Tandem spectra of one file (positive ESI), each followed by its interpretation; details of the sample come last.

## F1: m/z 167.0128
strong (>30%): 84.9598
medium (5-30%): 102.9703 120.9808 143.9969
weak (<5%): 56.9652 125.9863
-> Likely inorganic or metal-containing ion. It comes off at 136 s.

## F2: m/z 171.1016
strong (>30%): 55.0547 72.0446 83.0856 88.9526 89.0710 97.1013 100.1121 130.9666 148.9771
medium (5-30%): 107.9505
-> The ion is C9H15O3+. Some main peaks are unassigned, so the spectrum may be mixed. It comes off at 141 s.

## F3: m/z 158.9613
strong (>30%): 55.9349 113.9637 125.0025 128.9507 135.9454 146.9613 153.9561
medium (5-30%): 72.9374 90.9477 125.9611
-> Likely inorganic or metal-containing ion. It comes off at 152 s.

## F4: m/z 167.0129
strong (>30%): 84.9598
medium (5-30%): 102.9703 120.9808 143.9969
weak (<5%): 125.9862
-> Likely inorganic or metal-containing ion. It comes off at 158 s.

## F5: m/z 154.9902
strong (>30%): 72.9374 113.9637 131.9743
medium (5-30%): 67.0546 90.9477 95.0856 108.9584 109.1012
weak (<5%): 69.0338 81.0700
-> Likely inorganic or metal-containing ion. It comes off at 162 s.

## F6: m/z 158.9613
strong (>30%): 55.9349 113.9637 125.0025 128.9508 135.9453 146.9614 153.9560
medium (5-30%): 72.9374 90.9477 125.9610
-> Likely inorganic or metal-containing ion. It comes off at 164 s.

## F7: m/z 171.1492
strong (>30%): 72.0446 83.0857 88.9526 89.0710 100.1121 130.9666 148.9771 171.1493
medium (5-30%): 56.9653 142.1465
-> Likely formula C9H18N2O ([M+H]+, ion C9H19N2O+). It comes off at 165 s.
Peak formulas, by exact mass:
- m/z 171.1493 C9H19N2O+ (precursor)
- m/z 100.1121 C6H14N+
- m/z 89.0710 C3H9N2O+
- m/z 83.0857 C6H11+
- m/z 72.0446 C3H6NO+
Ranked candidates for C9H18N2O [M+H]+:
- 3-Cyclohexyl-1,1-dimethylurea, CN(C)C(=O)NC1CCCCC1: 0.32
- 1-Cyclohexyl-3-ethylurea, CCNC(=O)NC1CCCCC1: 0.04
- other: 0.64

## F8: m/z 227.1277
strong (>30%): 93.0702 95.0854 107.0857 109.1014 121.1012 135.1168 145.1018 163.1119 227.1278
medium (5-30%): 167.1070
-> Likely formula C12H18O4 ([M+H]+, ion C12H19O4+). It comes off at 167 s.
Peak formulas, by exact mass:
- m/z 227.1278 C12H19O4+ (precursor)
- m/z 167.1070 C10H15O2+
- m/z 163.1119 C11H15O+
- m/z 145.1018 C11H13+
- m/z 135.1168 C10H15+
- m/z 121.1012 C9H13+
- m/z 109.1014 C8H13+
- m/z 107.0857 C8H11+
- m/z 95.0854 C7H11+
- m/z 93.0702 C7H9+

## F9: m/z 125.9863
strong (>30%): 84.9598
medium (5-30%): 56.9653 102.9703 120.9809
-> Probably not a sample metabolite as such: calcium adduct ion, CaC3H4NO2+. It comes off at 171 s.

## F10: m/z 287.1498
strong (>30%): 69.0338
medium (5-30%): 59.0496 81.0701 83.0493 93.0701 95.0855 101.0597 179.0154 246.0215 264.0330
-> Best ion formula, uncertain: C14H23O6+. This ion alone may not settle the call. It comes off at 178 s.
Peak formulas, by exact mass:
- m/z 101.0597 C5H9O2+
- m/z 95.0855 C7H11+
- m/z 93.0701 C7H9+
- m/z 83.0493 C5H7O+
- m/z 81.0701 C6H9+
- m/z 69.0338 C4H5O+
- m/z 59.0496 C3H7O+

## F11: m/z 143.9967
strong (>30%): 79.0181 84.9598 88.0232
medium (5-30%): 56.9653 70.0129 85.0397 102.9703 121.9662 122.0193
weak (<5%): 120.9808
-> Low-mass fragments fit 79.0181 C5H3O+. It comes off at 179 s.

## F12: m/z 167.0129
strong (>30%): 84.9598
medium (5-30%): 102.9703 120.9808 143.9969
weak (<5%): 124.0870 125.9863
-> Likely inorganic or metal-containing ion. It comes off at 180 s.

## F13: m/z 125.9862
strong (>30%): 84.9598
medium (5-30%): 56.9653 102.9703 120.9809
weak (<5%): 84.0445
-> Probably not a sample metabolite as such: calcium adduct ion, CaC3H4NO2+. It comes off at 186 s.

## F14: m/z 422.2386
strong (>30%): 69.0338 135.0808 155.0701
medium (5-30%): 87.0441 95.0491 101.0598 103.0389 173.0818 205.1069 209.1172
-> Likely formula C19H32O9 ([M+NH4]+, ion C19H36NO9+). This scan alone may not settle the call. It comes off at 186 s.
Peak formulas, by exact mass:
- m/z 209.1172 C12H17O3+
- m/z 205.1069 C9H17O5+
- m/z 173.0818 C8H13O4+
- m/z 155.0701 C8H11O3+
- m/z 135.0808 C9H11O+
- m/z 103.0389 C4H7O3+
- m/z 101.0598 C5H9O2+
- m/z 95.0491 C6H7O+
- m/z 87.0441 C4H7O2+
- m/z 69.0338 C4H5O+

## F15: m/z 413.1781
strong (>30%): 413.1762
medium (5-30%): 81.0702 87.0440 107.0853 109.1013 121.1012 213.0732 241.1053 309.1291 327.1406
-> Low-mass fragments fit 121.1012 C9H13+, 109.1013 C8H13+, 107.0853 C8H11+, 87.0440 C4H7O2+, 81.0702 C6H9+. It comes off at 187 s.

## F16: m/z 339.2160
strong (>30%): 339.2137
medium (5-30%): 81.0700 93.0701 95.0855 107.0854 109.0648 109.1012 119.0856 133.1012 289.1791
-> Best ion formula, uncertain: C17H32NaO5+. This ion alone may not settle the call. It comes off at 188 s.
Peak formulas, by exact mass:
- m/z 339.2137 C17H32NaO5+ (precursor)
- m/z 133.1012 C10H13+
- m/z 119.0856 C9H11+
- m/z 109.1012 C8H13+
- m/z 109.0648 C7H9O+
- m/z 107.0854 C8H11+
- m/z 95.0855 C7H11+
- m/z 93.0701 C7H9+
- m/z 81.0700 C6H9+

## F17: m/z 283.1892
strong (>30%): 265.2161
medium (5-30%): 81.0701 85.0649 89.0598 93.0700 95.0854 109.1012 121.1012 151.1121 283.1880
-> Best ion formula, uncertain: C14H28NaO4+. Some main peaks are unassigned, so the spectrum may be mixed. It comes off at 190 s.

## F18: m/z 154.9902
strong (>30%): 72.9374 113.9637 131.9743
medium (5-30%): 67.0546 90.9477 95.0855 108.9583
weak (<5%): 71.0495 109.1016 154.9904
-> Likely inorganic or metal-containing ion. It comes off at 191 s.

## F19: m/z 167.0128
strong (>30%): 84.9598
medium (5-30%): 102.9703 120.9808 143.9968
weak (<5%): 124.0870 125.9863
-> Likely inorganic or metal-containing ion. It comes off at 191 s.

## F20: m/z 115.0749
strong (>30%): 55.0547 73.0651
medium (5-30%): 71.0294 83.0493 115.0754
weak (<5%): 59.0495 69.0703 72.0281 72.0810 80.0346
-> Likely formula C6H10O2 ([M+H]+, ion C6H11O2+). It comes off at 193 s.
Peak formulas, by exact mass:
- m/z 115.0754 C6H11O2+ (precursor)
- m/z 83.0493 C5H7O+
- m/z 73.0651 C4H9O+
- m/z 55.0547 C4H7+

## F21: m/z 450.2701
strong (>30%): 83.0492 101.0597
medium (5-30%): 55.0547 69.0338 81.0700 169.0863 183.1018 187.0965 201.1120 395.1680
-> Likely formula C21H36O9 ([M+NH4]+, ion C21H40NO9+). It comes off at 197 s.
Peak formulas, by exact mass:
- m/z 201.1120 C10H17O4+
- m/z 187.0965 C9H15O4+
- m/z 183.1018 C10H15O3+
- m/z 169.0863 C9H13O3+
- m/z 101.0597 C5H9O2+
- m/z 83.0492 C5H7O+
- m/z 81.0700 C6H9+
- m/z 69.0338 C4H5O+
- m/z 55.0547 C4H7+

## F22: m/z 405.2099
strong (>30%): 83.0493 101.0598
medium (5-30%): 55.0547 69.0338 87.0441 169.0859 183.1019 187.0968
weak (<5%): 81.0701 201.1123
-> Best ion formula, uncertain: C19H33O9+. It comes off at 199 s.
Peak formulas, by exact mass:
- m/z 201.1123 C10H17O4+
- m/z 187.0968 C9H15O4+
- m/z 183.1019 C10H15O3+
- m/z 169.0859 C9H13O3+
- m/z 101.0598 C5H9O2+
- m/z 87.0441 C4H7O2+
- m/z 83.0493 C5H7O+
- m/z 69.0338 C4H5O+
- m/z 55.0547 C4H7+

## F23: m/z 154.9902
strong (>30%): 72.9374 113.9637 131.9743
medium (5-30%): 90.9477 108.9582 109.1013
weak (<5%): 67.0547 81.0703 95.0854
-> Likely inorganic or metal-containing ion. It comes off at 202 s.

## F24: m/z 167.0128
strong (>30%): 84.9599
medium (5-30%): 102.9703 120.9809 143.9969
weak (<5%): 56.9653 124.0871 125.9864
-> Likely inorganic or metal-containing ion. It comes off at 202 s.

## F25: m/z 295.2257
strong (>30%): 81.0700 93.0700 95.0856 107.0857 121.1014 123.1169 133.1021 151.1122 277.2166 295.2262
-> Likely formula C18H30O3 ([M+H]+, ion C18H31O3+). Class: Fatty Acyls. It comes off at 205 s.
Peak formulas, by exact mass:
- m/z 295.2262 C18H31O3+ (precursor)
- m/z 277.2166 C18H29O2+
- m/z 151.1122 C10H15O+
- m/z 133.1021 C10H13+
- m/z 123.1169 C9H15+
- m/z 121.1014 C9H13+
- m/z 107.0857 C8H11+
- m/z 95.0856 C7H11+
- m/z 93.0700 C7H9+
- m/z 81.0700 C6H9+

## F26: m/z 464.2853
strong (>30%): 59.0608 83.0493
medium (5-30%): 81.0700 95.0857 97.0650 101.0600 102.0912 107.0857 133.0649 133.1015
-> The ion is C22H42NO9+. This scan alone may not settle the call. Some main peaks are unassigned, so the spectrum may be mixed. It comes off at 212 s.

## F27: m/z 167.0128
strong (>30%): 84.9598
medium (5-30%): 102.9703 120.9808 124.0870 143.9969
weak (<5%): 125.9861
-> Likely inorganic or metal-containing ion. It comes off at 213 s.

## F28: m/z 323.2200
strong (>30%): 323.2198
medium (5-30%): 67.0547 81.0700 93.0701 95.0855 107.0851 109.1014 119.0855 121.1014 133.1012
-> Formula candidates: C19H31O4+ (96% of fragment height). If right, neutral C19H30O4, [M+H]+. If C19H31O4+: main product ions: 133.1012 C10H13+, 121.1014 C9H13+, 119.0855 C9H11+, 109.1014 C8H13+, 107.0851 C8H11+, 95.0855 C7H11+, 93.0701 C7H9+, 81.0700 C6H9+, 67.0547 C5H7+. It comes off at 215 s.

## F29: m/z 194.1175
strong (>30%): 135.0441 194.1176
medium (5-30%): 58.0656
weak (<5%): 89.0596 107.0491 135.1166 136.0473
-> Likely formula C11H16NO2 ([M]+, ion C11H16NO2+). It comes off at 224 s.
Peak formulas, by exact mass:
- m/z 194.1176 C11H16NO2+ (precursor)
- m/z 135.0441 C8H7O2+
- m/z 58.0656 C3H8N+
Ranked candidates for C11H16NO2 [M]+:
- (4-carboxyphenyl)methyl-trimethylazanium, C[N+](C)(C)Cc1ccc(C(=O)O)cc1: 0.57
- (3-carboxyphenyl)methyl-trimethylazanium, C[N+](C)(C)Cc1cccc(C(=O)O)c1: 0.06
- other: 0.37

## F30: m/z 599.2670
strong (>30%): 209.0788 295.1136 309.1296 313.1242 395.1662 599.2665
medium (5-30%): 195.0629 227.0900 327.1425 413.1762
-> Likely formula C27H44O13 ([M+Na]+, ion C27H44NaO13+). This scan alone may not settle the call. It comes off at 227 s.
Peak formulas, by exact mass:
- m/z 599.2665 C27H44NaO13+ (precursor)
- m/z 413.1762 C18H30NaO9+
- m/z 395.1662 C18H28NaO8+
- m/z 313.1242 C22H17O2+
- m/z 309.1296 C14H22NaO6+
- m/z 227.0900 C9H16NaO5+
- m/z 209.0788 C9H14NaO4+
- m/z 195.0629 C8H12NaO4+

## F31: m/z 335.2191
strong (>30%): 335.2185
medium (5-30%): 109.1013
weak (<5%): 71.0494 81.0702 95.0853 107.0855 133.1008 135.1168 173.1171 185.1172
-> Best ion formula, uncertain: C18H32NaO4+. It comes off at 228 s.
Peak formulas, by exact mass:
- m/z 335.2185 C18H32NaO4+ (precursor)
- m/z 185.1172 C10H17O3+
- m/z 173.1171 C9H17O3+
- m/z 135.1168 C10H15+
- m/z 133.1008 C10H13+
- m/z 109.1013 C8H13+
- m/z 107.0855 C8H11+
- m/z 95.0853 C7H11+
- m/z 81.0702 C6H9+
- m/z 71.0494 C4H7O+

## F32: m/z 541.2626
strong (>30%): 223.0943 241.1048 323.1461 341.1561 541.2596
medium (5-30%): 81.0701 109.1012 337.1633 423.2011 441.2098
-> Likely formula C25H42O11 ([M+Na]+, ion C25H42NaO11+). Class: Carboxylic acids and derivatives. It comes off at 236 s.
Peak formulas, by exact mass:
- m/z 541.2596 C25H42NaO11+ (precursor)
- m/z 441.2098 C20H34NaO9+
- m/z 341.1561 C15H26NaO7+
- m/z 323.1461 C15H24NaO6+
- m/z 241.1048 C10H18NaO5+
- m/z 223.0943 C10H16NaO4+
- m/z 109.1012 C8H13+
- m/z 81.0701 C6H9+

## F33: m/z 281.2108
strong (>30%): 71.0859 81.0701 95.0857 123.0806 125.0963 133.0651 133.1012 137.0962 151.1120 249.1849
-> A weak lead: FA 16:3;O methyl ester, C17H28O3, [M+H]+. It comes off at 239 s.
Peak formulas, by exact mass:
- m/z 249.1849 C16H25O2+
- m/z 151.1120 C10H15O+
- m/z 137.0962 C9H13O+
- m/z 133.1012 C10H13+
- m/z 133.0651 C9H9O+
- m/z 125.0963 C8H13O+
- m/z 123.0806 C8H11O+
- m/z 95.0857 C7H11+
- m/z 81.0701 C6H9+
- m/z 71.0859 C5H11+

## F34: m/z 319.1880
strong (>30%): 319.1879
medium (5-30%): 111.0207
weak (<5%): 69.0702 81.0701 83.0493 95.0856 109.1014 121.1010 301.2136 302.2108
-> Best ion formula, uncertain: C17H28NaO4+. This ion alone may not settle the call. It comes off at 245 s.
Peak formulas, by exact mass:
- m/z 319.1879 C17H28NaO4+ (precursor)
- m/z 121.1010 C9H13+
- m/z 109.1014 C8H13+
- m/z 95.0856 C7H11+
- m/z 83.0493 C5H7O+
- m/z 81.0701 C6H9+
- m/z 69.0702 C5H9+

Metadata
Source given for the study: environmental samples
Instrument: Q Exactive
Preparation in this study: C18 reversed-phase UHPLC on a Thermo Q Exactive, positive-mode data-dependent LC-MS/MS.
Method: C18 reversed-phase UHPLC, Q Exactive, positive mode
Data set: EMP 500 Metabolomics
Keywords: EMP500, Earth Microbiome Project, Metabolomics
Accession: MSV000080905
